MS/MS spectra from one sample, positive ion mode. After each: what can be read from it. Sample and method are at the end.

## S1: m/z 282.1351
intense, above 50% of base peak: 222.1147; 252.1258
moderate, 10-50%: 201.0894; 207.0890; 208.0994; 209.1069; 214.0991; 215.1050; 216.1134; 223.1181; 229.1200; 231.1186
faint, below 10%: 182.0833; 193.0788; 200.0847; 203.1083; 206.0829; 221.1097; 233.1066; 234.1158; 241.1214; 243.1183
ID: Precursor loses CH2O to 252.1258, C2H4O2 to 222.1147. tR 583 s.

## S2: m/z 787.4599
intense, above 50% of base peak: 787.4596
faint, below 10%: 125.0949; 143.0710; 163.1126; 167.1053; 181.1207; 182.1268; 184.0722; 185.1156; 186.1192; 199.1312; 383.2449; 384.2463; 405.2253; 589.3295; 603.3568; 784.5168
ID: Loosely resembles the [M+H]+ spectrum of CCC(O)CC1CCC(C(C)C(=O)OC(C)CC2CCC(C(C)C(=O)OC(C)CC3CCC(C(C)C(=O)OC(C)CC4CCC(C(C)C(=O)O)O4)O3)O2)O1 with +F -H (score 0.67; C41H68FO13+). tR 672 s.

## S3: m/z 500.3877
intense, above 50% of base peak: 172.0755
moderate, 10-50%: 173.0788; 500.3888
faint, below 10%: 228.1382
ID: Ranked ion formulas (unconfirmed): C28H55NO4P+ 0.76. The first would be C28H54NO4P as [M+H]+. tR 684 s.

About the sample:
Organism listed for the study: Homo sapiens
Acquired on: maXis
Dataset: Mattress Dust
Accession: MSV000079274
